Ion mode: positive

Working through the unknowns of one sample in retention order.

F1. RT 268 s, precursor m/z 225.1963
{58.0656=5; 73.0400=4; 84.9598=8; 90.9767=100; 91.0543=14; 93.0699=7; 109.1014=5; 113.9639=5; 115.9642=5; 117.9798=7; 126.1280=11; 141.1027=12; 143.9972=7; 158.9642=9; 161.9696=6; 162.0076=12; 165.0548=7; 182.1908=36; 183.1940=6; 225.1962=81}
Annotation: Best ion formula, uncertain: C13H25N2O+. The call may need more than this one scan.

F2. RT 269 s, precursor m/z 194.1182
{58.0656=13 C3H8N+; 83.9298=3; 85.9454=4; 89.0598=15; 93.0700=3 C7H9+; 102.9483=3; 107.0493=3 C7H7O+ (loss of C4H9NO); 107.0857=5 C8H11+ (loss of C3H5NO2); 109.9589=4; 113.9401=3; 113.9638=8; 119.9511=3; 122.8455=3; 125.9644=5; 126.9724=3; 130.0172=7; 131.9511=4; 131.9747=3; 135.0443=50 C8H7O2+ (loss of C3H9N); 135.1170=12 C10H15+ (loss of CHNO2); 136.0479=6; 144.9830=3; 149.0599=6 C9H9O2+ (loss of C2H7N); 149.9617=11; 153.0248=3; 154.9668=4; 172.9779=10; 194.1181=100 precursor}
Annotation: Best ion formula, uncertain: C11H16NO2+. Confidence 0.66.
Chance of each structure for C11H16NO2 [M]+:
  (3-carboxyphenyl)methyl-trimethylazanium, C[N+](C)(C)Cc1cccc(C(=O)O)c1 (0.46)
  (4-carboxyphenyl)methyl-trimethylazanium, C[N+](C)(C)Cc1ccc(C(=O)O)cc1 (0.05)
  something else (0.49)

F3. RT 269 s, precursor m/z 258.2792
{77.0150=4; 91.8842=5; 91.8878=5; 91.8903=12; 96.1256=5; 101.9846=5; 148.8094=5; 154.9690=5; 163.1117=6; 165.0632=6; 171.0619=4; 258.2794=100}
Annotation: Best ion formula, uncertain: C16H36NO+. A better scan would help confirm this.

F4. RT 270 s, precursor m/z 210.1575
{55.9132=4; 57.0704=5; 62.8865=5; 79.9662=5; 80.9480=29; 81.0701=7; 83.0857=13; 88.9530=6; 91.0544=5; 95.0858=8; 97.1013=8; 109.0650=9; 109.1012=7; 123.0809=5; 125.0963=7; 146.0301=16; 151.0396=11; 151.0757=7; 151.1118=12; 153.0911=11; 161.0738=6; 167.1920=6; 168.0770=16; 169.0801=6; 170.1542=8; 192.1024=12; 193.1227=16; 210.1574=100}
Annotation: Low-mass fragments fit 97.1013 C7H13+, 83.0857 C6H11+, 57.0704 C4H9+.

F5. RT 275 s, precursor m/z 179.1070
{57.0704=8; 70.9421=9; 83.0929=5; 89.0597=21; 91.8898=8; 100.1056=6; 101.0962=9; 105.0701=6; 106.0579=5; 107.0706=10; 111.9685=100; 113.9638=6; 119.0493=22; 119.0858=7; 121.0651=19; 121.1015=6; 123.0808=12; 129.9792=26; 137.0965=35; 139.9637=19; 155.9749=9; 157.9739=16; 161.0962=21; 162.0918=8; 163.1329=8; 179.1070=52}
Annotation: Likely formula C11H14O2 ([M+H]+, ion C11H15O2+).

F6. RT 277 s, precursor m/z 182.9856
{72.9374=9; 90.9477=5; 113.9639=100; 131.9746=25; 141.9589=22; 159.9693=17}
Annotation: Likely inorganic or metal-containing ion. Confidence 0.80.

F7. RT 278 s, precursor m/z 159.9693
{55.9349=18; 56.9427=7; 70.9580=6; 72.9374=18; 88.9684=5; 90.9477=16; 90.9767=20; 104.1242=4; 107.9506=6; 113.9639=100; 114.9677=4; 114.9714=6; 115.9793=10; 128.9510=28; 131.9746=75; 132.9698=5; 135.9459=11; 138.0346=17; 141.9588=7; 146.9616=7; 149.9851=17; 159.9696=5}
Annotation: Likely inorganic or metal-containing ion. Confidence 0.80.

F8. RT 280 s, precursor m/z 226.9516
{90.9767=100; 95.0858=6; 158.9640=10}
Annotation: Probably not a sample metabolite as such: salt cluster ion, C3H3O6Na4+. Confidence 0.97.
